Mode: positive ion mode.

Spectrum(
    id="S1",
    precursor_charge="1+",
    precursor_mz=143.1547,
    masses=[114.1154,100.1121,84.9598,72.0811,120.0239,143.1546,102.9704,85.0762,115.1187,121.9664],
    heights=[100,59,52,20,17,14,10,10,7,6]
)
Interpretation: Likely formula C8H18N2 ([M+H]+, ion C8H19N2+). (p = 0.74). tR 174 s.
Assigned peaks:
  m/z 72.0811 C4H10N+ (loss of C4H9N)
  m/z 85.0762 C4H9N2+ (loss of C4H10)
  m/z 100.1121 C6H14N+ (loss of C2H5N)
  m/z 143.1546 precursor

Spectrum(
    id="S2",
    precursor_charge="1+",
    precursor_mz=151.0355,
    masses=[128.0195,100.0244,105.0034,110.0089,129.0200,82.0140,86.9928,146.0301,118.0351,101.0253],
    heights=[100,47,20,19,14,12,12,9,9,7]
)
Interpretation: Probably not a sample metabolite as such: magnesium adduct ion, MgC5H7N2O2+. (p = 0.79). tR 178 s.

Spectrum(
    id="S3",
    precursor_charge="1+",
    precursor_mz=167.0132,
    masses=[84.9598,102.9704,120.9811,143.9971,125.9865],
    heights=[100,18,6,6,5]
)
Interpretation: Reads as inorganic or metal-containing ion. (p = 0.80). tR 174 s.

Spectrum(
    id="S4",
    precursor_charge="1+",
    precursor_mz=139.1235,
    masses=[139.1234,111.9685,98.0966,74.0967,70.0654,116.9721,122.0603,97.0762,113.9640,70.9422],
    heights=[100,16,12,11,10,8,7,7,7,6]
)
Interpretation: Best ion formula, uncertain: C8H15N2+. This spectrum alone may not be enough to confirm it. tR 169 s.

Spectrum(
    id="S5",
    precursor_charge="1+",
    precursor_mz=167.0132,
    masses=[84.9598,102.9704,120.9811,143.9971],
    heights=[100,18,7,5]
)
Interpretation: Reads as inorganic or metal-containing ion. (p = 0.80). tR 163 s.

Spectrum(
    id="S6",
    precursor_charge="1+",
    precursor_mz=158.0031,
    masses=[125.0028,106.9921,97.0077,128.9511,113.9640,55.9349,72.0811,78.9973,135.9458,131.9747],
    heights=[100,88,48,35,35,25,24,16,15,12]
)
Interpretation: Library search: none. Formula: undetermined. tR 174 s.

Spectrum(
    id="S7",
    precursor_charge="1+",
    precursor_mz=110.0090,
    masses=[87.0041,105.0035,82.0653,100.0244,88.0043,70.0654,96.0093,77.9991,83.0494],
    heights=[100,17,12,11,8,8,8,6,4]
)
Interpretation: Probably not a sample metabolite as such: magnesium adduct ion, MgC3H4NO2+. (p = 0.94). tR 165 s.

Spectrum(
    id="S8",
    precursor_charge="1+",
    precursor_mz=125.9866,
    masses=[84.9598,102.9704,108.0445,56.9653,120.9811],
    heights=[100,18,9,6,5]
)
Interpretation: Probably not a sample metabolite as such: calcium adduct ion, CaC3H4NO2+. (p = 0.65). tR 176 s.

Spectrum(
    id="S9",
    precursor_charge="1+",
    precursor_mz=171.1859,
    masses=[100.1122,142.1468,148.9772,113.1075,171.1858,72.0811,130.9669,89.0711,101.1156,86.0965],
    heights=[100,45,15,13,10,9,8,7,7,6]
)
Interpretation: Likely formula C10H22N2 ([M+H]+, ion C10H23N2+). (p = 0.89). tR 166 s.
Possible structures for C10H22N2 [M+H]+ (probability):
  17% N,N,N',N'-tetraethylethene-1,2-diamine, CCN(C=CN(CC)CC)CC
  83% something else
Assigned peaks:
  m/z 72.0811 C4H10N+ (loss of C6H13N)
  m/z 86.0965 C5H12N+ (loss of C5H11N)
  m/z 100.1122 C6H14N+ (loss of C4H9N)
  m/z 113.1075 C6H13N2+ (loss of C4H10)
  m/z 171.1858 precursor

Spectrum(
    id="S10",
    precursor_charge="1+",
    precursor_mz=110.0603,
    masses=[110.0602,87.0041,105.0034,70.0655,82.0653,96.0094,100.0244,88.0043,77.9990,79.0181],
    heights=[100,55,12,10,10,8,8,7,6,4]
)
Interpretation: Best ion formula, uncertain: C6H8NO+. This spectrum alone may not be enough to confirm it. tR 179 s.

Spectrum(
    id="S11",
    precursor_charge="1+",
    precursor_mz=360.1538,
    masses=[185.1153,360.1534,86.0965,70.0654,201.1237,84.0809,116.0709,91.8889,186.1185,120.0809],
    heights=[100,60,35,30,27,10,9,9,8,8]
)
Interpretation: Best ion formula, uncertain: C16H23N3NaO5+. This ion alone may not settle the call. (p = 0.58). tR 158 s.
Assigned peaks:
  m/z 70.0654 C4H8N+
  m/z 84.0809 C5H10N+
  m/z 86.0965 C5H12N+
  m/z 116.0709 C5H10NO2+
  m/z 120.0809 C8H10N+
  m/z 185.1153 C8H18NaO3+
  m/z 201.1237 C9H17N2O3+
  m/z 360.1534 precursor

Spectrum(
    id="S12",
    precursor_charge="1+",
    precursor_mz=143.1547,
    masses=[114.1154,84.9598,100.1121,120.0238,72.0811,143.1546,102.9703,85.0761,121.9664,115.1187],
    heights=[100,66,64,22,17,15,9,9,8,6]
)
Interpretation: Likely formula C8H18N2 ([M+H]+, ion C8H19N2+). (p = 0.74). tR 164 s.
Assigned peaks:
  m/z 72.0811 C4H10N+ (loss of C4H9N)
  m/z 85.0761 C4H9N2+ (loss of C4H10)
  m/z 100.1121 C6H14N+ (loss of C2H5N)
  m/z 143.1546 precursor

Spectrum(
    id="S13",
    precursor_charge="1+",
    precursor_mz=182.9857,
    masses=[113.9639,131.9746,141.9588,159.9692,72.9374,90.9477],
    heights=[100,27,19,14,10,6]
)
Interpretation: Reads as inorganic or metal-containing ion. (p = 0.80). tR 175 s.

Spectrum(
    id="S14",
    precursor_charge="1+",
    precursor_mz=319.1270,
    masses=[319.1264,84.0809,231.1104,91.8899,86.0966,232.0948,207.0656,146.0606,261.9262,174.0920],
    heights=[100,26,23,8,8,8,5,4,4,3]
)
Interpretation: Best ion formula, uncertain: C14H20N2NaO5+. (p = 0.72). tR 158 s.
Assigned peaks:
  m/z 84.0809 C5H10N+
  m/z 86.0966 C5H12N+
  m/z 146.0606 C9H8NO+
  m/z 174.0920 C11H12NO+
  m/z 207.0656 C11H11O4+
  m/z 231.1104 C11H16N2NaO2+ (loss of C3H4O3)
  m/z 232.0948 C11H15NNaO3+ (loss of C3H5NO2)
  m/z 319.1264 precursor

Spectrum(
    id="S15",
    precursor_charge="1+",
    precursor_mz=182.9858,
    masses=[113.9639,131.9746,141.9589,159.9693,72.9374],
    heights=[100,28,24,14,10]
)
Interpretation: Reads as inorganic or metal-containing ion. (p = 0.80). tR 165 s.

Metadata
Species: Mus musculus
Instrument: Q Exactive
Study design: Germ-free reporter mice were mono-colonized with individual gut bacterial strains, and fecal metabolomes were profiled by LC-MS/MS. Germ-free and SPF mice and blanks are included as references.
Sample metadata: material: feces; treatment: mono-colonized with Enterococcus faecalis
Study: Mono-Colonized GF Reporter Mice
